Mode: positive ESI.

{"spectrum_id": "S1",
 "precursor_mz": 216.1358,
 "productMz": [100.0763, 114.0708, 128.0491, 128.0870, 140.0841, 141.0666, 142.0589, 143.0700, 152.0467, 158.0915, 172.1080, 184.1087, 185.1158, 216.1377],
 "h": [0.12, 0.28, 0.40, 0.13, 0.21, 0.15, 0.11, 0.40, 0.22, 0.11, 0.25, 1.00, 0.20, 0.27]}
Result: Tentative composition C14H18NO+. A better scan would help confirm this. Much of the strong signal is not assigned to this ion. RT 0.5 min.

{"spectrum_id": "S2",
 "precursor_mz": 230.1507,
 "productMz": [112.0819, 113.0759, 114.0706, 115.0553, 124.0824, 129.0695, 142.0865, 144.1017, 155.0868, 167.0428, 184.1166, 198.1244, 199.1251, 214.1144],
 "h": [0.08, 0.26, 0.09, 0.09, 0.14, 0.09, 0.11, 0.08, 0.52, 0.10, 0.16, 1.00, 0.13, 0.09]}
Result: Neutral losses: CH4O to 198.1244. No confident formula. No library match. RT 1.1 min.

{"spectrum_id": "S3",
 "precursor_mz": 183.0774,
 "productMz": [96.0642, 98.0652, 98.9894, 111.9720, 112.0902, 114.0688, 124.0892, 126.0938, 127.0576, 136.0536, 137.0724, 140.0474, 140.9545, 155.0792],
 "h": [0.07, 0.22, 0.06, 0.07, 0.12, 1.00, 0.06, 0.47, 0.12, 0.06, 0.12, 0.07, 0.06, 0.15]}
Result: Neutral losses: CH2O2 to 137.0724. No confident formula. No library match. RT 0.9 min.

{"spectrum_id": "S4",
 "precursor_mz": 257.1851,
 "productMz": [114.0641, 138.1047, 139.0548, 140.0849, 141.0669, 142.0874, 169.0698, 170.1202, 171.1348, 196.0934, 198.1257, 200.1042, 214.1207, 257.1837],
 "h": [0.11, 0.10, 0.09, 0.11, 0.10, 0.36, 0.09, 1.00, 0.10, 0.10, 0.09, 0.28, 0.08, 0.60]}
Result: No confident formula. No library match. RT 1.1 min.

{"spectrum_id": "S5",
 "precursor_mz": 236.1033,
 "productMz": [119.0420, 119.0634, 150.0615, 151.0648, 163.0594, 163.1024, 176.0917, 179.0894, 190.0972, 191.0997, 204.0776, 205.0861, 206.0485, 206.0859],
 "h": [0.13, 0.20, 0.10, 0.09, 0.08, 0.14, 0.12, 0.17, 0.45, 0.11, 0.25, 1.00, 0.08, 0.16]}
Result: Neutral losses: CH4O to 204.0776. Candidate ion formulas, none certain: C11H14N3O3+ 0.25. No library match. RT 0.9 min.

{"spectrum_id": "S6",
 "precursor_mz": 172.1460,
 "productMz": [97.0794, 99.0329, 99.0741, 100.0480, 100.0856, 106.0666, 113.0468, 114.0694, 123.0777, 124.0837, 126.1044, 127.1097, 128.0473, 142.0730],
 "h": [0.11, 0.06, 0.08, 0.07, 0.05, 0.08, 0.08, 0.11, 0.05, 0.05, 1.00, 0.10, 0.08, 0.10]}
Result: Neutral losses: C2H6O to 126.1044. No confident formula. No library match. RT 0.9 min.

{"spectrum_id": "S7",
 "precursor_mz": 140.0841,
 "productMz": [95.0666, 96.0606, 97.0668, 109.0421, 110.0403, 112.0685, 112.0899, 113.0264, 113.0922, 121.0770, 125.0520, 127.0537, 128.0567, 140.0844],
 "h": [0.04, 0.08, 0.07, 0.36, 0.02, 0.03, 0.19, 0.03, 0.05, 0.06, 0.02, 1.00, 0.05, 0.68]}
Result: Neutral losses: CO to 112.0899, CH5N to 109.0421. Low-mass fragments fit 97.0668 C6H9O+. No confident formula. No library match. RT 0.4 min.

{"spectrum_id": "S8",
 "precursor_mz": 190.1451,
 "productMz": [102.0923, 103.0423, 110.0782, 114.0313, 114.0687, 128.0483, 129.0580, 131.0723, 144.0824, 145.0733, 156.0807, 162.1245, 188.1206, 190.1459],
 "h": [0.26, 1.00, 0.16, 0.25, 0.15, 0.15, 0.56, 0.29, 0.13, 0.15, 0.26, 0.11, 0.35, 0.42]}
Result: Neutral losses: C3H9N to 131.0723. No confident formula. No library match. RT 0.4 min.

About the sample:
Source given for the study: animalia
Instrument: maXis
Preparation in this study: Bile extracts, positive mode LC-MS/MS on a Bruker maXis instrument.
Method: positive mode LC-MS/MS, maXis
Material: bile
Data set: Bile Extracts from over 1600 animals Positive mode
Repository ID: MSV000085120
